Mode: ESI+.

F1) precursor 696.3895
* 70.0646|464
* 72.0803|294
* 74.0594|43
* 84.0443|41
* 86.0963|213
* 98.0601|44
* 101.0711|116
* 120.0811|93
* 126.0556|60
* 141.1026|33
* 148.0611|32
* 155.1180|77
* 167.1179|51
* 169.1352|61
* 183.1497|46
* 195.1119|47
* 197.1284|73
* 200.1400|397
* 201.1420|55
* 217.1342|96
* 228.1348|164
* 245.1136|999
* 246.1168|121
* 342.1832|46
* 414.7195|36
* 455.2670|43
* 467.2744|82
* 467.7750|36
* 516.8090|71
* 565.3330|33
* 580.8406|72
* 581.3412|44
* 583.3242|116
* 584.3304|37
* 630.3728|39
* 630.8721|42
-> Fragments with one fitting formula: 167.1179 C9H15N2O+, 155.1180 C8H15N2O+, 126.0556 C6H8NO2+, 120.0811 C8H10N+, 101.0711 C4H9N2O+, 86.0963 C5H12N+, 72.0803 C4H10N+, 70.0646 C4H8N+. Commonly read as 86.0963 (leucine or isoleucine immonium), 70.0646 (proline immonium), though other structures fit. Eluted at 10.9 min.

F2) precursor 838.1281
* 70.0646|388 C4H8N+
* 74.0592|38
* 84.0439|93 C4H6NO+
* 86.0965|88 C5H12N+
* 101.0723|42
* 119.0822|41 C4H11N2O2+
* 120.0810|79 C8H10N+
* 169.1341|135 C9H17N2O+
* 173.1286|94 C8H17N2O2+
* 183.1483|50
* 195.1122|75
* 197.1289|79 C10H17N2O2+
* 211.1444|65 C11H19N2O2+
* 212.1031|62
* 217.1345|53
* 218.1379|40
* 226.1195|176 C10H16N3O3+
* 227.1201|58
* 230.1121|45
* 245.1131|999
* 246.1159|136
* 296.1978|42
* 340.1625|153
* 342.1815|103
* 391.2350|57
* 409.2428|48
* 455.2665|97
* 537.3026|41
* 583.3224|199
* 584.3244|62
* 638.3485|72
* 653.3580|208
* 654.3600|70
* 793.4474|62
* 827.4221|137
* 828.4258|75
-> Ion formula probably C24H39N7O18P3S+. A better scan would help confirm this. (p = 0.78). Eluted at 10.9 min.

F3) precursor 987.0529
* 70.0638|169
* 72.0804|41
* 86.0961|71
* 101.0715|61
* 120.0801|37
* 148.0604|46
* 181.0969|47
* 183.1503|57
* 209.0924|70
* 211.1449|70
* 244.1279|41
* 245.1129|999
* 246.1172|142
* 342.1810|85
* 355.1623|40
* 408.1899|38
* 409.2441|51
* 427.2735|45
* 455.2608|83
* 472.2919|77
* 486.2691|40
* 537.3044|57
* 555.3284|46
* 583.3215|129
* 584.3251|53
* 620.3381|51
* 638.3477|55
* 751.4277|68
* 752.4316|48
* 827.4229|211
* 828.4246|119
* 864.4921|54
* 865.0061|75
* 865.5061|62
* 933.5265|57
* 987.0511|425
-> Fragments with one fitting formula: 101.0715 C4H9N2O+, 86.0961 C5H12N+. Eluted at 10.9 min.

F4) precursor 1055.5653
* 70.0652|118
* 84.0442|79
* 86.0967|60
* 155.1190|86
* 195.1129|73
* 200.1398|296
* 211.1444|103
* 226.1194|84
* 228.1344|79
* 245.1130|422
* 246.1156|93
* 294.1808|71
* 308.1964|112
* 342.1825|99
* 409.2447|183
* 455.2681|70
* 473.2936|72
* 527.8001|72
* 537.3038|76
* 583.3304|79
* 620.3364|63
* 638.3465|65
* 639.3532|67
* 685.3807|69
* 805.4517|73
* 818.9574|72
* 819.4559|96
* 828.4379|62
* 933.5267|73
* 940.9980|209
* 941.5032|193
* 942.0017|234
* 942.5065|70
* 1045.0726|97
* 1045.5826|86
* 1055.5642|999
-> Fragments with one fitting formula: 86.0967 C5H12N+, 84.0442 C4H6NO+, 70.0652 C4H8N+. Commonly read as 84.0442 (glutamate or glutamine fragment), 70.0652 (proline immonium), though other structures fit. Eluted at 10.9 min.

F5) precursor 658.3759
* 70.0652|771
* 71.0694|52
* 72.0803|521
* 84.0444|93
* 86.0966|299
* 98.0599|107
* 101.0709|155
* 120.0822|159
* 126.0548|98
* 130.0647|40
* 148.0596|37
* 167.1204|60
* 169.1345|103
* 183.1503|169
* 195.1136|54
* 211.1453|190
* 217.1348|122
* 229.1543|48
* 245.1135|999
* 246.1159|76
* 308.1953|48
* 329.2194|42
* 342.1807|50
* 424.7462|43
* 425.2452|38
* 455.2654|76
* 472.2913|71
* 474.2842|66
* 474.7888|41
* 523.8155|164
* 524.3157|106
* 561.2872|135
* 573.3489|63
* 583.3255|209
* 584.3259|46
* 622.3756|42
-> Fragments with one fitting formula: 169.1345 C9H17N2O+, 101.0709 C4H9N2O+, 98.0599 C5H8NO+, 86.0966 C5H12N+, 84.0444 C4H6NO+, 72.0803 C4H10N+, 70.0652 C4H8N+. Commonly read as 86.0966 (leucine or isoleucine immonium), 70.0652 (proline immonium), though other structures fit. Eluted at 10.9 min.

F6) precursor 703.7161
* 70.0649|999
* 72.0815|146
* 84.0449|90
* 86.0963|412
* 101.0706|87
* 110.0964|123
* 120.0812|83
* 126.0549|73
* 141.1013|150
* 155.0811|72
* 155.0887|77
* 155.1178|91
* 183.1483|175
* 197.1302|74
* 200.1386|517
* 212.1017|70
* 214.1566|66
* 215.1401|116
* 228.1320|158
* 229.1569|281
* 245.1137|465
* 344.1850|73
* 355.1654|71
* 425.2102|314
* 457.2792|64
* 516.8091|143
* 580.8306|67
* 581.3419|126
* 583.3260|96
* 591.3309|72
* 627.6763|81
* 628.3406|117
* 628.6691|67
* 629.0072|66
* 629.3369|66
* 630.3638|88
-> Fragments with one fitting formula: 126.0549 C6H8NO2+, 120.0812 C8H10N+, 110.0964 C7H12N+, 101.0706 C4H9N2O+, 86.0963 C5H12N+, 84.0449 C4H6NO+, 72.0815 C4H10N+, 70.0649 C4H8N+. Commonly read as 86.0963 (leucine or isoleucine immonium), 70.0649 (proline immonium), though other structures fit. Eluted at 10.9 min.

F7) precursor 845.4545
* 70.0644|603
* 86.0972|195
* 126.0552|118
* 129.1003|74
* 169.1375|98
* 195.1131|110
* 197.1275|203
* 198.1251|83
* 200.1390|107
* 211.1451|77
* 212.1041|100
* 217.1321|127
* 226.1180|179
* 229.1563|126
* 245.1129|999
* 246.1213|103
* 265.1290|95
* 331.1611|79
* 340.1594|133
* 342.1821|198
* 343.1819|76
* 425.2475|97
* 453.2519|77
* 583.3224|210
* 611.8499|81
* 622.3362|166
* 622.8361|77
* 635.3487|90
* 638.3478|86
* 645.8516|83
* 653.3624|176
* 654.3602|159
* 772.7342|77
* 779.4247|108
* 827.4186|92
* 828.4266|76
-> Fragments with one fitting formula: 126.0552 C6H8NO2+, 86.0972 C5H12N+. Commonly read as 86.0972 (leucine or isoleucine immonium), though other structures fit. Eluted at 10.9 min.

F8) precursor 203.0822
* 82.0302|68
* 90.0338|76 C6H4N+
* 90.9910|30
* 102.0362|87
* 105.0441|44 C6H5N2+ loss of C5H6O2
* 106.0275|76
* 113.0418|95
* 117.0572|42
* 119.0394|53
* 120.0471|72
* 128.0540|101
* 129.0564|76
* 130.0635|207
* 131.0490|65 C9H7O+ loss of C2H4N2O
* 132.0746|53
* 141.0524|80
* 146.0274|63
* 156.1099|53
* 157.0770|59 C10H9N2+ loss of CH2O2
* 158.0643|87
* 162.9758|36
* 184.0615|91
* 185.0714|999 C11H9N2O+ loss of H2O
* 186.0786|177 C11H10N2O+•
* 203.0807|380 C11H11N2O2+ (precursor)
-> [M+H]+ of C11H10N2O2, probably Vasicinone, O=c1c2ccccc2nc2n1CCC2O. Likely class: Diazanaphthalenes. A better scan would help confirm this. (p = 0.83). Eluted at 10.9 min.
Possible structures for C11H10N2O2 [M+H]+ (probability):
  Vasicinone, O=c1c2ccccc2nc2n1CCC2O: 83%
  none of these: 17%

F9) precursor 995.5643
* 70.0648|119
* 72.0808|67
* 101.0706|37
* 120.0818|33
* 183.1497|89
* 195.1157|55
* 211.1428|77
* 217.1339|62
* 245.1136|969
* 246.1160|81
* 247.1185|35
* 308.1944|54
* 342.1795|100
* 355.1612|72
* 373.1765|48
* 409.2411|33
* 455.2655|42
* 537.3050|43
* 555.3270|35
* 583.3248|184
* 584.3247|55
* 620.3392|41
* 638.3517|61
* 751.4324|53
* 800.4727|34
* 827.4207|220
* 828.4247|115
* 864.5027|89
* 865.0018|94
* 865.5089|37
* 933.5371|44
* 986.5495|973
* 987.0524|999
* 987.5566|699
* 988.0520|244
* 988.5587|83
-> Fragments with one fitting formula: 72.0808 C4H10N+, 70.0648 C4H8N+. Eluted at 10.9 min.

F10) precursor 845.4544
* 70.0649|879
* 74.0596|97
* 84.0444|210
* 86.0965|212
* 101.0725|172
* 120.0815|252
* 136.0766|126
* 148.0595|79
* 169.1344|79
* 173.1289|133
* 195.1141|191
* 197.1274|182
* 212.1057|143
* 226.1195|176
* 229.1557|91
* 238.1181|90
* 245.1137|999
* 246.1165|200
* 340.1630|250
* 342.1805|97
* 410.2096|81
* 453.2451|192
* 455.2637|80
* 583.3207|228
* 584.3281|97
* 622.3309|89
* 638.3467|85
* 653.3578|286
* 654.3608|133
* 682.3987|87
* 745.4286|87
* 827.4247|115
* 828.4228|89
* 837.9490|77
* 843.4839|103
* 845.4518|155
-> Fragments with one fitting formula: 173.1289 C8H17N2O2+, 169.1344 C9H17N2O+, 120.0815 C8H10N+, 86.0965 C5H12N+, 84.0444 C4H6NO+, 74.0596 C3H8NO+, 70.0649 C4H8N+. Commonly read as 120.0815 (phenylalanine immonium), 86.0965 (leucine or isoleucine immonium), 84.0444 (glutamate or glutamine fragment), though other structures fit. Eluted at 10.9 min.

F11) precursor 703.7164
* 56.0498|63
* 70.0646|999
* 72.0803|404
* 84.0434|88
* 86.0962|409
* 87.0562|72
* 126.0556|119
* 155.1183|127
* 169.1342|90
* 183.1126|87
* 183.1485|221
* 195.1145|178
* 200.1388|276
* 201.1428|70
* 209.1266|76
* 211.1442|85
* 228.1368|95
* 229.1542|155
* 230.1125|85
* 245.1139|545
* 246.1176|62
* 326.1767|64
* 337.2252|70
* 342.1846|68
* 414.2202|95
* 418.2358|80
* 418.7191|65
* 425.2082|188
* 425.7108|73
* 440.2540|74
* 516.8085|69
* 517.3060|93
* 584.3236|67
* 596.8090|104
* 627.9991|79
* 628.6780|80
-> Fragments with one fitting formula: 169.1342 C9H17N2O+, 155.1183 C8H15N2O+, 126.0556 C6H8NO2+, 86.0962 C5H12N+, 72.0803 C4H10N+, 70.0646 C4H8N+, 56.0498 C3H6N+. Commonly read as 86.0962 (leucine or isoleucine immonium), 70.0646 (proline immonium), though other structures fit. Eluted at 10.9 min.

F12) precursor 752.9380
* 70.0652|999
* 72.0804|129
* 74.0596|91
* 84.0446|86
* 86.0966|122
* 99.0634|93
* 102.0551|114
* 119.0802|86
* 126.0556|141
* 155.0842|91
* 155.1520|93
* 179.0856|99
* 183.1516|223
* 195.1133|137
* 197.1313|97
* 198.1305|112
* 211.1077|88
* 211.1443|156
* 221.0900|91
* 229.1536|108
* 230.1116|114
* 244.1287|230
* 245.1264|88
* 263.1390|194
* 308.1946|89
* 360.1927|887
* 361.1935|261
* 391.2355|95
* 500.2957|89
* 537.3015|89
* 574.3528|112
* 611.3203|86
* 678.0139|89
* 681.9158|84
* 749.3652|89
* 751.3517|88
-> Fragments with one fitting formula: 126.0556 C6H8NO2+, 102.0551 C4H8NO2+, 86.0966 C5H12N+, 84.0446 C4H6NO+, 74.0596 C3H8NO+, 72.0804 C4H10N+, 70.0652 C4H8N+. Commonly read as 70.0652 (proline immonium), though other structures fit. Eluted at 10.9 min.

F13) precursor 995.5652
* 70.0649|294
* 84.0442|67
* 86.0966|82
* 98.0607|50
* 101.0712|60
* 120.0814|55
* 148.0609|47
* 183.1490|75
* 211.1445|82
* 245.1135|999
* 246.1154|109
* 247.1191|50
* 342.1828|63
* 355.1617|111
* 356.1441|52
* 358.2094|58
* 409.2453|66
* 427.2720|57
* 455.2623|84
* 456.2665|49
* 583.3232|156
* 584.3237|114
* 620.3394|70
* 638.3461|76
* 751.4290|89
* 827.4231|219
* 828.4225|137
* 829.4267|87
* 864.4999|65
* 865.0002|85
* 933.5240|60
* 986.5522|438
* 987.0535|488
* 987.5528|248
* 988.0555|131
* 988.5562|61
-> Fragments with one fitting formula: 120.0814 C8H10N+, 101.0712 C4H9N2O+, 98.0607 C5H8NO+, 86.0966 C5H12N+, 84.0442 C4H6NO+, 70.0649 C4H8N+. Commonly read as 70.0649 (proline immonium), though other structures fit. Eluted at 10.9 min.

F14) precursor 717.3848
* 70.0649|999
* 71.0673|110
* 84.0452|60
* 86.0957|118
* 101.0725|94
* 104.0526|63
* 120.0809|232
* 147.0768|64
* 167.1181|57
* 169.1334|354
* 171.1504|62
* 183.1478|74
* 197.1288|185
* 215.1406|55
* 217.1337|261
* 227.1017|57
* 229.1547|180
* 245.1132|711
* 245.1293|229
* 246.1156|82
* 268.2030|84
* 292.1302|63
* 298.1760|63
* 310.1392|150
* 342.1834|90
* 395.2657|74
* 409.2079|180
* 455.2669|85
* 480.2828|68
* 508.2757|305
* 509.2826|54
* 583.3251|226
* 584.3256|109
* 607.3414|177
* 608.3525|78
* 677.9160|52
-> Fragments with one fitting formula: 167.1181 C9H15N2O+, 147.0768 C5H11N2O3+, 120.0809 C8H10N+, 70.0649 C4H8N+. Commonly read as 120.0809 (phenylalanine immonium), 70.0649 (proline immonium), though other structures fit. Eluted at 11.0 min.

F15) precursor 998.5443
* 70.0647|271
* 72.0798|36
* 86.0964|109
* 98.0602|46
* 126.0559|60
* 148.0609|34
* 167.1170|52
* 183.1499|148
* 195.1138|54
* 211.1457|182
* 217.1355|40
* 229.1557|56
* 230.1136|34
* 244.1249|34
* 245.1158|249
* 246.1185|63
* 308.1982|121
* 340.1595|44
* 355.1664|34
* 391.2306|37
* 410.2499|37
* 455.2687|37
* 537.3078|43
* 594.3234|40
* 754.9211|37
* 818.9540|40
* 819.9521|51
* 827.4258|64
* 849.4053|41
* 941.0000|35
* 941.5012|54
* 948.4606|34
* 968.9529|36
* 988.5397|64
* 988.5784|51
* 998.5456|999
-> Fragments with one fitting formula: 148.0609 C5H10NO4+, 98.0602 C5H8NO+, 86.0964 C5H12N+, 70.0647 C4H8N+. Commonly read as 86.0964 (leucine or isoleucine immonium), 70.0647 (proline immonium), though other structures fit. Eluted at 11.0 min.

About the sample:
Species: Pseudomonas aeruginosa
Acquired on: timsTOF Pro
Study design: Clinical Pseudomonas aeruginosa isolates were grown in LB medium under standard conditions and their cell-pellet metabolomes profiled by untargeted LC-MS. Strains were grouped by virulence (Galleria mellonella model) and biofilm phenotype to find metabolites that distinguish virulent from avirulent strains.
Strain: isolate ESP027
Method: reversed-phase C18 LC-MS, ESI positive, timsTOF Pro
Medium: LB medium
Time: grown to OD600 about 2
Material: bacterial cell pellet
Extract: methanol
Title: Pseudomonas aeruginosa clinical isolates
